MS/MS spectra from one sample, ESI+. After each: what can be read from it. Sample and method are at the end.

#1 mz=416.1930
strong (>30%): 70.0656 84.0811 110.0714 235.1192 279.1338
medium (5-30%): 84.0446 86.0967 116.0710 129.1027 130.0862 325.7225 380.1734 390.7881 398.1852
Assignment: Likely NC(Cc1cnc[nH]1)C(=O)N1CCCC1C(=O)NC(Cc1ccc(O)cc1)C(=O)O or a close isomer (C20H25N5O5, [M+H]+). RT 0.4 min.
Fragment ions: 380.1734 = C20H22N5O3+ (loss of 2 H2O); 279.1338 = C14H19N2O4+ (loss of C6H7N3O); 235.1192 = C11H15N4O2+ (loss of C9H11NO3); 130.0862 = C6H12NO2+; 129.1027 = C6H13N2O+; 116.0710 = C5H10NO2+; 110.0714 = C5H8N3+; 86.0967 = C5H12N+; 84.0811 = C5H10N+; 84.0446 = C4H6NO+; 70.0656 = C4H8N+
Structure candidates for C20H25N5O5 [M+H]+, most likely first: 73% NC(Cc1cnc[nH]1)C(=O)N1CCCC1C(=O)NC(Cc1ccc(O)cc1)C(=O)O; 4% O=C(O)C(Cc1ccc(O)cc1)NC(=O)C(Cc1cnc[nH]1)NC(=O)C1CCCN1; 23% none of these

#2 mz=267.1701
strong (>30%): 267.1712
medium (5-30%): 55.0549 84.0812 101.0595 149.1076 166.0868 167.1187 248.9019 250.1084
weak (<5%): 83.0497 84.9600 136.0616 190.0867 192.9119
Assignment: Tentative composition C14H23N2O3+. RT 0.6 min.
Fragment ions: 267.1712 = precursor; 190.0867 = C11H12NO2+ (loss of C3H11NO); 167.1187 = C9H15N2O+ (loss of C5H8O2); 166.0868 = C9H12NO2+ (loss of C5H11NO); 149.1076 = C9H13N2+ (loss of C5H10O3); 101.0595 = C5H9O2+ (loss of C9H14N2O); 84.0812 = C5H10N+ (loss of C9H13NO3); 83.0497 = C5H7O+ (loss of C9H16N2O2); 55.0549 = C4H7+

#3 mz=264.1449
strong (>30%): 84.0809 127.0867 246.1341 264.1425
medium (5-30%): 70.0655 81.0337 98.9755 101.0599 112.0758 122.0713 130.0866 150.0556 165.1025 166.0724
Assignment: Precursor loses H2O to 246.1341. Candidate ion formulas, none certain: C12H18N5O2+ (86% of fragment height). If right, neutral C12H17N5O2, [M+H]+. Assuming C12H18N5O2+: main product ions: 246.1341 C12H16N5O+, 166.0724 C6H8N5O+, 165.1025 C9H13N2O+, 150.0556 C8H8NO2+, 130.0866 C6H12NO2+, 127.0867 C6H11N2O+, 122.0713 C6H8N3+, 112.0758 C6H10NO+, 101.0599 C5H9O2+, 84.0809 C5H10N+, 81.0337 C5H5O+, 70.0655 C4H8N+. RT 0.3 min.

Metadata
Source: Rattus norvegicus
MS platform: Q Exactive
Preparation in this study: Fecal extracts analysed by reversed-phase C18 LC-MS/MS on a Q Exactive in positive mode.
Material: feces
Treatment: control diet
Study: ONR Primary - Rat - fecal
